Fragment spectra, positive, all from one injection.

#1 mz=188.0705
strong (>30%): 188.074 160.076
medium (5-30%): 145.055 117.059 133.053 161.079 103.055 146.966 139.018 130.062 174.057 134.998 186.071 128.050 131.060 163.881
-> Precursor loses CO to 160.076. Small ions: 128.050 C9H6N+, 103.055 C8H7+. Retention time: 227 s.

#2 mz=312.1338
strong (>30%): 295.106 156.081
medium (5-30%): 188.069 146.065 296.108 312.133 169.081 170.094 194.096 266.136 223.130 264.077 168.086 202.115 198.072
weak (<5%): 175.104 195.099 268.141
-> C17H18N3O3+; most likely C17H17N3O3 as [M+H]+. No structure assigned. Retention time: 228 s.
Peak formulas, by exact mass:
- m/z 312.133 C17H18N3O3+ precursor
- m/z 295.106 C17H15N2O3+
- m/z 264.077 C15H10N3O2+
- m/z 194.096 C14H12N+
- m/z 170.094 C7H12N3O2+
- m/z 156.081 C11H10N+

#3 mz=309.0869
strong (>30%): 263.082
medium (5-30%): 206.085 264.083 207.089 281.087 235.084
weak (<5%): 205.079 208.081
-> Likely Flazin, O=C(O)c1cc2c([nH]c3ccccc32)c(-c2ccc(CO)o2)n1 (C17H12N2O4, [M+H]+). Likely class: Harmala alkaloids. Retention time: 231 s.
Peak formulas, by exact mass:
- m/z 263.082 C16H11N2O2+
Possible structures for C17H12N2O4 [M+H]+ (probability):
- Flazin, O=C(O)c1cc2c([nH]c3ccccc32)c(-c2ccc(CO)o2)n1 79%
- none of these 21%

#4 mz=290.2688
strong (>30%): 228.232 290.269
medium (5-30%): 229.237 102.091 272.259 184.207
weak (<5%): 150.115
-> Ion formula probably C16H36NO3+. This scan alone may not settle the call. Retention time: 261 s.
Peak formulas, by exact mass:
- m/z 290.269 C16H36NO3+ precursor
- m/z 272.259 C16H34NO2+
- m/z 228.232 C14H30NO+
- m/z 184.207 C12H26N+
- m/z 102.091 C5H12NO+

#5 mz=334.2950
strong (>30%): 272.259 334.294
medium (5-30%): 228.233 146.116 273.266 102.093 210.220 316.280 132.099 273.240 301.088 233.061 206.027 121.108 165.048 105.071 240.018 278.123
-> Ranked ion formulas (unconfirmed): C18H40NO4+ (score 0.12, explains 33%). Small ions: 105.071 C8H9+. Retention time: 264 s.

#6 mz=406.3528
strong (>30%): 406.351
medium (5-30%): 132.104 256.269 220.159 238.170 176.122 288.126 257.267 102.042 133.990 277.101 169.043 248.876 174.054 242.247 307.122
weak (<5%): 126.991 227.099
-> Composition C22H48NO5+; not identified further. This scan alone may not settle the call. Retention time: 290 s.

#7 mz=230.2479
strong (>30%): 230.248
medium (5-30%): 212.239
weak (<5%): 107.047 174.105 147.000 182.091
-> C14H32NO+; most likely C14H31NO as [M+H]+. No structure assigned. Retention time: 297 s.
Peak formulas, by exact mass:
- m/z 230.248 C14H32NO+ precursor
- m/z 212.239 C14H30N+
Possible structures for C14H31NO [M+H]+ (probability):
- 14-aminotetradecan-1-ol, NCCCCCCCCCCCCCCO 28%
- 12-(dimethylamino)dodecan-6-ol, CCCCCC(O)CCCCCCN(C)C 9%
- none of these 63%

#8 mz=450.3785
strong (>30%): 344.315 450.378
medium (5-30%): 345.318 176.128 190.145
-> [M+H]+ of C24H51NO6; a weak lead is CCCCCCCCCCCCN(CCOCCOCCO)CCOCCOCCO or something close to it. Retention time: 301 s.
Peak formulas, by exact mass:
- m/z 450.378 C24H52NO6+ precursor
- m/z 344.315 C20H42NO3+
- m/z 190.145 C9H20NO3+
- m/z 176.128 C8H18NO3+
Possible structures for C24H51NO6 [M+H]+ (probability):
- CCCCCCCCCCCCN(CCOCCOCCO)CCOCCOCCO 68%
- none of these 32%

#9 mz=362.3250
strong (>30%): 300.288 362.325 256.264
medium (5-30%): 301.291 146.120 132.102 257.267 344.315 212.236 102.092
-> C20H44NO4+; most likely C20H43NO4 as [M+H]+. No structure assigned. Likely class: Organonitrogen compounds. Retention time: 302 s.
Peak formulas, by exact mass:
- m/z 362.325 C20H44NO4+ precursor
- m/z 344.315 C20H42NO3+
- m/z 300.288 C18H38NO2+
- m/z 256.264 C16H34NO+
- m/z 212.236 C14H30N+
- m/z 132.102 C6H14NO2+
- m/z 102.092 C5H12NO+
Possible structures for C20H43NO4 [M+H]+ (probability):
- CCCCCCCCCCCCN(CCOCCO)CCOCCO 36%
- none of these 64%

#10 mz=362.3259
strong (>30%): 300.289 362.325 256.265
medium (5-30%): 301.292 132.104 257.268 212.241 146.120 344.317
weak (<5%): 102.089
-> Ion formula probably C20H44NO4+. This scan alone may not settle the call. Retention time: 303 s.
Peak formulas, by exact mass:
- m/z 362.325 C20H44NO4+ precursor
- m/z 344.317 C20H42NO3+
- m/z 300.289 C18H38NO2+
- m/z 256.265 C16H34NO+

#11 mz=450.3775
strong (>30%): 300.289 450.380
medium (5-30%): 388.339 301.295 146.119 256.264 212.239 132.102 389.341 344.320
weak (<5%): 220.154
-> C24H52NO6+; most likely C24H51NO6 as [M+H]+. No structure assigned. Retention time: 304 s.
Peak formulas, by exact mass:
- m/z 450.380 C24H52NO6+ precursor
- m/z 344.320 C20H42NO3+
- m/z 300.289 C18H38NO2+
- m/z 256.264 C16H34NO+
- m/z 220.154 C10H22NO4+
- m/z 212.239 C14H30N+
- m/z 146.119 C7H16NO2+
- m/z 132.102 C6H14NO2+
Possible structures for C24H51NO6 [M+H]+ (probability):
- CCCCCCCCCCCCN(CCOCCO)CCOCCOCCOCCO (in silico) 16%
- CCCCCCCCCCCCN(CCOCCOCCO)CCOCCOCCO 8%
- none of these 76%

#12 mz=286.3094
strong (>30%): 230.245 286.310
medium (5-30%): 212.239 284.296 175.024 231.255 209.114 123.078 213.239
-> Composition C18H40NO+; not identified further. This scan alone may not settle the call. Some main peaks are unassigned, so the spectrum may be mixed. Retention time: 331 s.

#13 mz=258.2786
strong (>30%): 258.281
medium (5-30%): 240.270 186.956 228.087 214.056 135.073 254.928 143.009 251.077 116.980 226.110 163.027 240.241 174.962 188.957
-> Ion formula probably C16H36NO+. Retention time: 332 s.

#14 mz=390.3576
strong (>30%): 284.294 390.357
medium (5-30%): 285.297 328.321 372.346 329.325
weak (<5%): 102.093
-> [M+H]+ of C22H47NO4; a weak lead is CCCCCCCCCCCCCCN(CCOCCO)CCOCCO or something close to it. Retention time: 332 s.
Peak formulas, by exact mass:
- m/z 390.357 C22H48NO4+ precursor
- m/z 372.346 C22H46NO3+
- m/z 328.321 C20H42NO2+
- m/z 284.294 C18H38NO+
- m/z 102.093 C5H12NO+
Possible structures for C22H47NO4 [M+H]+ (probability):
- CCCCCCCCCCCCCCN(CCOCCO)CCOCCO 51%
- none of these 49%

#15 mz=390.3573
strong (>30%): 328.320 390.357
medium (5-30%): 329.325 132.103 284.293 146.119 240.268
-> [M+H]+ of C22H47NO4; probably CCCCCCCCCCCCCCN(CCOCCO)CCOCCO or a near isomer. Retention time: 333 s.
Peak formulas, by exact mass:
- m/z 390.357 C22H48NO4+ precursor
- m/z 328.320 C20H42NO2+
- m/z 284.293 C18H38NO+
- m/z 240.268 C16H34N+
- m/z 146.119 C7H16NO2+
- m/z 132.103 C6H14NO2+
Possible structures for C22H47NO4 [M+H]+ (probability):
- CCCCCCCCCCCCCCN(CCOCCO)CCOCCO 73%
- none of these 27%

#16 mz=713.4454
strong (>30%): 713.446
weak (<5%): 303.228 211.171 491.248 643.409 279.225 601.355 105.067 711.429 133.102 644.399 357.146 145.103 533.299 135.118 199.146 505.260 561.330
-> Small ions: 135.118 C10H15+, 133.102 C10H13+. Retention time: 347 s.

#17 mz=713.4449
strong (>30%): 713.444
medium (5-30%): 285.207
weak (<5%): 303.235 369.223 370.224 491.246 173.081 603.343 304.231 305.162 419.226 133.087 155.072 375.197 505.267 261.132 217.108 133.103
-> Ranked ion formulas (unconfirmed): C38H65O12+ (score 0.39, explains 91%); C36H66NaO12+ (score 0.12, explains 95%). Retention time: 349 s.

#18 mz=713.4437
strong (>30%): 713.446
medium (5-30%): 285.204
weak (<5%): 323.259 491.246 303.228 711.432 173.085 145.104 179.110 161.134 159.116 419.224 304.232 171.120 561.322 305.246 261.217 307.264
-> Small ions: 161.134 C12H17+. Retention time: 353 s.

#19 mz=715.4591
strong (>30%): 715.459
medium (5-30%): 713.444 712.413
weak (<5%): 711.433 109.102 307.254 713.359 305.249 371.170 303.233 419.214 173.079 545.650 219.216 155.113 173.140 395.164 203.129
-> Small ions: 109.102 C8H13+. Retention time: 361 s.

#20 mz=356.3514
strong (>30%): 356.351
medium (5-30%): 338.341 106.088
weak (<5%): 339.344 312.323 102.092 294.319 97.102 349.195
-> [M+H]+ of C22H45NO2; a weak lead is n-oleyldiethanolamine, CCCCCCCCC=CCCCCCCCCN(CCO)CCO or something close to it. Likely class: Organonitrogen compounds. Retention time: 373 s.
Peak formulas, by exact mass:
- m/z 356.351 C22H46NO2+ precursor
- m/z 338.341 C22H44NO+
- m/z 106.088 C4H12NO2+
- m/z 102.092 C5H12NO+
- m/z 97.102 C7H13+
Possible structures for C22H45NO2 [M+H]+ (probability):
- n-oleyldiethanolamine, CCCCCCCCC=CCCCCCCCCN(CCO)CCO 67%
- none of these 33%

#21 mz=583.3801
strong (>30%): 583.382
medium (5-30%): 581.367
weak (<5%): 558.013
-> Ion formula probably C40H47N4+. Retention time: 394 s.

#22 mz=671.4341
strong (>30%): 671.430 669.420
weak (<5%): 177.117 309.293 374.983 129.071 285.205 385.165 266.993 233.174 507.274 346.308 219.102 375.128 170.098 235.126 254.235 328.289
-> Small ions: 170.098 C12H12N+, 129.071 C10H9+. Retention time: 395 s.

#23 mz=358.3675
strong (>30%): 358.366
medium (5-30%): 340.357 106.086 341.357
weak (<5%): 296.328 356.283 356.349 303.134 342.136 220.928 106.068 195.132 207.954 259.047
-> Composition C22H48NO2+; not identified further. This scan alone may not settle the call. Retention time: 402 s.
Peak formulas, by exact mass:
- m/z 358.366 C22H48NO2+ precursor
- m/z 340.357 C22H46NO+

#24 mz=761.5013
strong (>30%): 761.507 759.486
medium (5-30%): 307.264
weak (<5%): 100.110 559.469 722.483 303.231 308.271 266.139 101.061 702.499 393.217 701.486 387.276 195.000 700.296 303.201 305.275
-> Small ions: 101.061 C5H9O2+. Retention time: 410 s.

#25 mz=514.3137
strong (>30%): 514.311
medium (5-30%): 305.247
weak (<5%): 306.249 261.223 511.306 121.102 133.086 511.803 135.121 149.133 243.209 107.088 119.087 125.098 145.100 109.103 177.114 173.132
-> Small ions: 149.133 C11H17+, 121.102 C9H13+. Retention time: 413 s.

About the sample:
Instrument: maXis
Run details: run type: blank
Dataset: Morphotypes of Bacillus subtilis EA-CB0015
Keywords: Bacillus subtilis, Morphotype B. subtilis
Repository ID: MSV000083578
